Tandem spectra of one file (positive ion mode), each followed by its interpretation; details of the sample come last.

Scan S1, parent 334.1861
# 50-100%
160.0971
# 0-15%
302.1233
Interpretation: Small ions: 160.0971 C7H14NO3+. Tentative formulas, best first: C15H28NO7+ (68% of fragment height). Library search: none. Retention time: 1.2 min.

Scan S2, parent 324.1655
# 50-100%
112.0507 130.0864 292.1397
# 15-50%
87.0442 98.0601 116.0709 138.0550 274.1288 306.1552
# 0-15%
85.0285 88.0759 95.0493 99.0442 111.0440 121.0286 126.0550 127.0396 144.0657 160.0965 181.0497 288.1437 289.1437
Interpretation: Likely formula C13H25NO8 ([M+H]+, ion C13H26NO8+). This scan alone may not settle the call. (p = 0.89). Retention time: 0.9 min.
Assigned peaks: 85.0285 C4H5O2+; 87.0442 C4H7O2+; 88.0759 C4H10NO+; 95.0493 C6H7O+; 98.0601 C5H8NO+; 99.0442 C5H7O2+; 111.0440 C6H7O2+; 116.0709 C5H10NO2+; 121.0286 C7H5O2+; 126.0550 C6H8NO2+; 127.0396 C6H7O3+; 130.0864 C6H12NO2+; 138.0550 C7H8NO2+; 144.0657 C6H10NO3+; 160.0965 C7H14NO3+; 274.1288 C12H20NO6+ loss of CH6O2; 288.1437 C13H22NO6+ loss of 2 H2O; 292.1397 C12H22NO7+ loss of CH4O; 306.1552 C13H24NO7+ loss of H2O

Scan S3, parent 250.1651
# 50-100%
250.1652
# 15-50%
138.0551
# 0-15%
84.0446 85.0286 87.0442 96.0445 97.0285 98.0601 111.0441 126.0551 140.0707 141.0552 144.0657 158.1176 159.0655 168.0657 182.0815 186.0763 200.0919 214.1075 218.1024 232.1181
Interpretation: The ion is C11H24NO5+. This scan alone may not settle the call. Retention time: 0.9 min.

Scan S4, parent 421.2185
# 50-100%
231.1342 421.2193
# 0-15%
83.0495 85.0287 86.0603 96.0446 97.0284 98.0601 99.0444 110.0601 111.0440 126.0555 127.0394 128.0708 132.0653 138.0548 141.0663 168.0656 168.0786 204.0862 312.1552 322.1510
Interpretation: Tentative formulas, best first: C18H33N2O9+ (91% of fragment height). Assuming C18H33N2O9+: main product ions: 322.1510 C13H24NO8+, 231.1342 C10H19N2O4+, 204.0862 C8H14NO5+, 168.0656 C8H10NO3+, 141.0663 C6H9N2O2+, 138.0548 C7H8NO2+, 132.0653 C5H10NO3+, 128.0708 C6H10NO2+, 127.0394 C6H7O3+, 126.0555 C6H8NO2+, 111.0440 C6H7O2+, 110.0601 C6H8NO+, 99.0444 C5H7O2+, 98.0601 C5H8NO+, 97.0284 C5H5O2+, 96.0446 C5H6NO+, 86.0603 C4H8NO+, 85.0287 C4H5O2+, 83.0495 C5H7O+. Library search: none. Retention time: 1.0 min.

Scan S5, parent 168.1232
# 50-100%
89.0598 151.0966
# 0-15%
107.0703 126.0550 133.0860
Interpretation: Likely Triethylene glycol, OCCOCCOCCO (C6H14O4, [M+NH4]+). Likely class: Organooxygen compounds. (p = 0.81). Retention time: 1.0 min.
Structure candidates for C6H14O4 [M+NH4]+, most likely first: Triethylene glycol, OCCOCCOCCO, p=81%; not listed, p=19%
Assigned peaks: 89.0598 C4H9O2+ (piece *CCOCCO); 107.0703 C4H11O3+ (piece *OCCOCCO); 133.0860 C6H13O3+ loss of H2O + NH3; 151.0966 C6H15O4+ loss of NH3

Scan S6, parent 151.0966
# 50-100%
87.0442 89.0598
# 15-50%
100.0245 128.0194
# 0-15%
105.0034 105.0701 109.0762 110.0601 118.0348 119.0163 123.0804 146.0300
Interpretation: The ion is C6H15O4+. Likely class: Organooxygen compounds. This scan alone may not settle the call. (p = 0.98). Retention time: 1.1 min.
Assigned peaks: 87.0442 C4H7O2+ loss of C2H8O2; 89.0598 C4H9O2+ loss of C2H6O2

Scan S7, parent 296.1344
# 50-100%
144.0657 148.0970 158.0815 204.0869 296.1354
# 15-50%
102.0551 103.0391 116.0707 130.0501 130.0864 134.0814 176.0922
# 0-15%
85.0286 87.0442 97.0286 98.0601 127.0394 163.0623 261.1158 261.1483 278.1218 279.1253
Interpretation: Likely formula C11H21NO8 ([M+H]+, ion C11H22NO8+). This scan alone may not settle the call. (p = 0.83). Retention time: 0.9 min.
Assigned peaks: 85.0286 C4H5O2+; 87.0442 C4H7O2+; 97.0286 C5H5O2+; 98.0601 C5H8NO+; 102.0551 C4H8NO2+; 103.0391 C4H7O3+; 116.0707 C5H10NO2+; 127.0394 C6H7O3+; 130.0501 C5H8NO3+; 130.0864 C6H12NO2+; 134.0814 C5H12NO3+; 144.0657 C6H10NO3+; 148.0970 C6H14NO3+; 158.0815 C7H12NO3+; 176.0922 C7H14NO4+; 204.0869 C8H14NO5+ loss of C3H8O3; 296.1354 precursor

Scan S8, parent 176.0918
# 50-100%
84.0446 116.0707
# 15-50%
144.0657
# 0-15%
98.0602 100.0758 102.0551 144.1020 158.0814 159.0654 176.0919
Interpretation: Tentatively dimethyl 2-aminopentanedioate, COC(=O)CCC(N)C(=O)OC (C7H13NO4, [M+H]+). Likely class: Carboxylic acids and derivatives. (p = 0.70). Retention time: 1.0 min.
Structure candidates for C7H13NO4 [M+H]+, most likely first: dimethyl 2-aminopentanedioate, COC(=O)CCC(N)C(=O)OC, p=70%; not listed, p=30%
Assigned peaks: 84.0446 C4H6NO+ loss of C3H8O3; 98.0602 C5H8NO+ loss of C2H6O3; 116.0707 C5H10NO2+ loss of C2H4O2; 144.0657 C6H10NO3+ loss of CH4O; 158.0814 C7H12NO3+ loss of H2O; 159.0654 C7H11O4+ loss of NH3; 176.0919 precursor

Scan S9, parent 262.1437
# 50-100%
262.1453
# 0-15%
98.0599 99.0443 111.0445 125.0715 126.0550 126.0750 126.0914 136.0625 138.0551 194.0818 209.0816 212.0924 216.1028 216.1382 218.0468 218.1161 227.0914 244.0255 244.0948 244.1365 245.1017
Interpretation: Best ion formula, uncertain: C15H20NO3+. (p = 0.75). Retention time: 1.2 min.
Assigned peaks: 98.0599 C5H8NO+; 99.0443 C5H7O2+; 111.0445 C6H7O2+; 126.0550 C6H8NO2+; 126.0914 C7H12NO+; 138.0551 C7H8NO2+; 194.0818 C10H12NO3+ loss of C5H8; 216.1028 C13H14NO2+ loss of C2H6O; 216.1382 C14H18NO+ loss of CH2O2; 262.1453 precursor

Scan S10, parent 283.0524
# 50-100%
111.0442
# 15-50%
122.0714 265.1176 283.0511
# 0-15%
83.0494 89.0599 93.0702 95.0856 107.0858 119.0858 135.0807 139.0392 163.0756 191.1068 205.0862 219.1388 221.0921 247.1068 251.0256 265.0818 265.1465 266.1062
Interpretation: Tentative formulas, best first: C17H12ClO2+ (55% of fragment height). Assuming C17H12ClO2+: main product ions: 251.0256 C16H8ClO+, 111.0442 C6H7O2+, 83.0494 C5H7O+. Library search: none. Retention time: 1.2 min.

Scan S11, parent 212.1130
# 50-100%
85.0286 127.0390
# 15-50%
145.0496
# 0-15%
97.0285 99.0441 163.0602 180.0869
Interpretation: Tentatively Methyl beta-galactoside, COC1OC(CO)C(O)C(O)C1O or a related isomer (C7H14O6, [M+NH4]+). (p = 0.50). Retention time: 0.9 min.
Structure candidates for C7H14O6 [M+NH4]+, most likely first: Methyl beta-galactoside, COC1OC(CO)C(O)C(O)C1O, p=50%; 1-(5-hydroxy-4-methoxy-1,3-dioxan-2-yl)ethane-1,2-diol, COC1OC(C(O)CO)OCC1O, p=11%; not listed, p=39%
Assigned peaks: 85.0286 C4H5O2+; 97.0285 C5H5O2+; 99.0441 C5H7O2+; 127.0390 C6H7O3+ loss of CH11NO3; 145.0496 C6H9O4+ loss of CH9NO2; 163.0602 C6H11O5+ loss of CH7NO; 180.0869 C6H14NO5+ loss of CH4O

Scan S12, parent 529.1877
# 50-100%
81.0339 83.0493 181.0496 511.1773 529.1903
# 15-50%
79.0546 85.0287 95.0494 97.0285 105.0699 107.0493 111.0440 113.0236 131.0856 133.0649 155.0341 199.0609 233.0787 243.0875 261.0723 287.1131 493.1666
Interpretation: Losses from the precursor: H2O to 511.1773, 2 H2O to 493.1666. Small ions: 155.0341 C7H7O4+, 131.0856 C10H11+, 113.0236 C5H5O3+, 111.0440 C6H7O2+, 107.0493 C7H7O+, 105.0699 C8H9+, 97.0285 C5H5O2+, 95.0494 C6H7O+, 85.0287 C4H5O2+, 83.0493 C5H7O+, 81.0339 C5H5O+, 79.0546 C6H7+. No confident formula. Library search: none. Retention time: 1.1 min.

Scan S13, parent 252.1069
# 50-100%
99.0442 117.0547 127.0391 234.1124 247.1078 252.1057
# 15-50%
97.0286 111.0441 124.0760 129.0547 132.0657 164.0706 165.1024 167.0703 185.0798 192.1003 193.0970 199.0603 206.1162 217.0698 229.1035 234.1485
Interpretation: Losses from the precursor: H2O + NH3 to 217.0698. Small ions: 132.0657 C5H10NO3+, 129.0547 C6H9O3+, 124.0760 C7H10NO+, 117.0547 C5H9O3+, 111.0441 C6H7O2+, 99.0442 C5H7O2+, 97.0286 C5H5O2+. No confident formula. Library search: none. Retention time: 1.0 min.

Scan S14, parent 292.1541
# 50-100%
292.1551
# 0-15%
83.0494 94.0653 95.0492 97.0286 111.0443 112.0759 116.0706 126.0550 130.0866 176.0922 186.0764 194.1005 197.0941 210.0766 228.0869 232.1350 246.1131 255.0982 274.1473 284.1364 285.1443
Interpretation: Best ion formula, uncertain: C16H22NO4+. This scan alone may not settle the call. (p = 0.83). Retention time: 1.1 min.
Structure candidates for C16H21NO4 [M+H]+, most likely first: 4-cyano-4-(3,4-dimethoxyphenyl)-5-methylhexanoic acid, COc1ccc(C(C#N)(CCC(=O)O)C(C)C)cc1OC, p=11%; not listed, p=89%
Assigned peaks: 83.0494 C5H7O+; 94.0653 C6H8N+; 95.0492 C6H7O+; 97.0286 C5H5O2+; 111.0443 C6H7O2+; 112.0759 C6H10NO+; 116.0706 C5H10NO2+; 126.0550 C6H8NO2+; 130.0866 C6H12NO2+; 176.0922 C7H14NO4+; 186.0764 C8H12NO4+; 210.0766 C10H12NO4+ loss of C6H10; 246.1131 C14H16NO3+ loss of C2H6O; 292.1551 precursor

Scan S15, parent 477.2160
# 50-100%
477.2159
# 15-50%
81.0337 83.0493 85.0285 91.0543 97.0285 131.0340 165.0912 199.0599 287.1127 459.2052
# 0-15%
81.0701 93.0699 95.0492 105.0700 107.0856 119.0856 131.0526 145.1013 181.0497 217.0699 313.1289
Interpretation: Losses from the precursor: H2O to 459.2052. Small ions: 165.0912 C10H13O2+, 145.1013 C11H13+, 131.0340 C5H7O4+, 119.0856 C9H11+, 107.0856 C8H11+, 105.0700 C8H9+, 97.0285 C5H5O2+, 95.0492 C6H7O+, 93.0699 C7H9+, 91.0543 C7H7+, 85.0285 C4H5O2+, 83.0493 C5H7O+, 81.0701 C6H9+, 81.0337 C5H5O+. Often a marker: 91.0543 (benzyl or tropylium); isomers are possible. Tentative formulas, best first: C22H39O7P2+ (96% of fragment height); C22H37O9S+ (100% of fragment height). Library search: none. Retention time: 0.9 min.

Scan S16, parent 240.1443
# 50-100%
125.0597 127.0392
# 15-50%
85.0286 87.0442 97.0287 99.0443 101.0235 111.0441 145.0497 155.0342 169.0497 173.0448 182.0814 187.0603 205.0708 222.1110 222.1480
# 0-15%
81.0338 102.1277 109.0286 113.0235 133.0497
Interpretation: Small ions: 102.1277 C6H16N+. No confident formula. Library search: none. Retention time: 0.9 min.

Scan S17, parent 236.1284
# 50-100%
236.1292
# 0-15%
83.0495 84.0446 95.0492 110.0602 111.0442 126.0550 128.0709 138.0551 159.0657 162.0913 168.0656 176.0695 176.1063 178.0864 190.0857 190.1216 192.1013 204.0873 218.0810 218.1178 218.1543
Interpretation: Losses from the precursor: H2O to 218.1178, C2H6O to 190.0857, C2H4O2 to 176.1063, C5H8 to 168.0656. Small ions: 168.0656 C8H10NO3+, 162.0913 C10H12NO+, 138.0551 C7H8NO2+, 128.0709 C6H10NO2+, 126.0550 C6H8NO2+, 111.0442 C6H7O2+, 110.0602 C6H8NO+, 95.0492 C6H7O+, 84.0446 C4H6NO+, 83.0495 C5H7O+. Often a marker: 84.0446 (glutamate or glutamine fragment); isomers are possible. No confident formula. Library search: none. Retention time: 1.1 min.

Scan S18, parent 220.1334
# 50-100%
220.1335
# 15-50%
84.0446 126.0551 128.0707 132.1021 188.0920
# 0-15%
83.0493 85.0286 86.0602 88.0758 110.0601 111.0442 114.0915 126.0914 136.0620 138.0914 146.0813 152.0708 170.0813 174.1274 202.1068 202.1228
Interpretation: Likely formula C13H17NO2 ([M+H]+, ion C13H18NO2+). (p = 0.78). Retention time: 1.2 min.
Assigned peaks: 83.0493 C5H7O+; 84.0446 C4H6NO+; 85.0286 C4H5O2+; 86.0602 C4H8NO+; 88.0758 C4H10NO+; 110.0601 C6H8NO+; 111.0442 C6H7O2+; 114.0915 C6H12NO+; 126.0551 C6H8NO2+ loss of C7H10; 126.0914 C7H12NO+ loss of C6H6O; 128.0707 C6H10NO2+ loss of C7H8; 132.1021 C6H14NO2+ loss of C7H4; 138.0914 C8H12NO+ loss of C5H6O; 152.0708 C8H10NO2+ loss of C5H8; 174.1274 C12H16N+ loss of CH2O2; 202.1228 C13H16NO+ loss of H2O; 220.1335 precursor

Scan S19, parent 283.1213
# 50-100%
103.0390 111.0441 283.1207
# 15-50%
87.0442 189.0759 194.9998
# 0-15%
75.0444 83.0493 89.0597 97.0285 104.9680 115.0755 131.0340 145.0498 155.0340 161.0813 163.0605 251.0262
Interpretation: Tentative formulas, best first: C11H23O6S+ (84% of fragment height). If right, neutral C11H22O6S, [M+H]+. Assuming C11H23O6S+: peaks explained: 189.0759 C8H13O5+, 163.0605 C6H11O5+, 161.0813 C7H13O4+, 145.0498 C6H9O4+, 131.0340 C5H7O4+, 115.0755 C6H11O2+, 111.0441 C6H7O2+, 103.0390 C4H7O3+, 89.0597 C4H9O2+, 87.0442 C4H7O2+, 83.0493 C5H7O+, 75.0444 C3H7O2+. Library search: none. Retention time: 0.9 min.

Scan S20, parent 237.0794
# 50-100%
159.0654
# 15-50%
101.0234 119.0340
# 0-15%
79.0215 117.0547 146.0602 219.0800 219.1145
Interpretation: Tentative formulas, best first: C9H17O5S+ (63% of fragment height). If right, neutral C9H16O5S, [M+H]+. Assuming C9H17O5S+: main product ions: 159.0654 C7H11O4+, 119.0340 C4H7O4+, 117.0547 C5H9O3+, 101.0234 C4H5O3+, 79.0215 C2H7OS+. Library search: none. Retention time: 1.1 min.

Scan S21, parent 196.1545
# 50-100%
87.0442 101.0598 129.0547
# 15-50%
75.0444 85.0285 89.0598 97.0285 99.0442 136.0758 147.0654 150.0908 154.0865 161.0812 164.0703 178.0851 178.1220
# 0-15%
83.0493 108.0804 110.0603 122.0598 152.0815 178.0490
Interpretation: Best ion formula, uncertain: C8H22NO4+. Retention time: 1.0 min.

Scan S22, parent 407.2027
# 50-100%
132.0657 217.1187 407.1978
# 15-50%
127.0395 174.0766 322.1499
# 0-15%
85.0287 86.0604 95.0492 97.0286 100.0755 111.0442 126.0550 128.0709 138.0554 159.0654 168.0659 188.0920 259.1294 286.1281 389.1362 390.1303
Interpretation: Tentative formulas, best first: C17H31N2O9+ (93% of fragment height). Assuming C17H31N2O9+: peaks explained: 322.1499 C13H24NO8+, 286.1281 C13H20NO6+, 259.1294 C11H19N2O5+, 217.1187 C9H17N2O4+, 188.0920 C8H14NO4+, 174.0766 C7H12NO4+, 168.0659 C8H10NO3+, 159.0654 C7H11O4+, 138.0554 C7H8NO2+, 132.0657 C5H10NO3+, 128.0709 C6H10NO2+, 127.0395 C6H7O3+, 126.0550 C6H8NO2+, 111.0442 C6H7O2+, 100.0755 C5H10NO+, 97.0286 C5H5O2+, 95.0492 C6H7O+, 86.0604 C4H8NO+, 85.0287 C4H5O2+. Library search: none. Retention time: 1.1 min.

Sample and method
MS platform: Q Exactive
Study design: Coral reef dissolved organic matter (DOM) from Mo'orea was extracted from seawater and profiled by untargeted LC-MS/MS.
Method: Q Exactive LC-MS/MS, PPL extract
Run type: standard
Title: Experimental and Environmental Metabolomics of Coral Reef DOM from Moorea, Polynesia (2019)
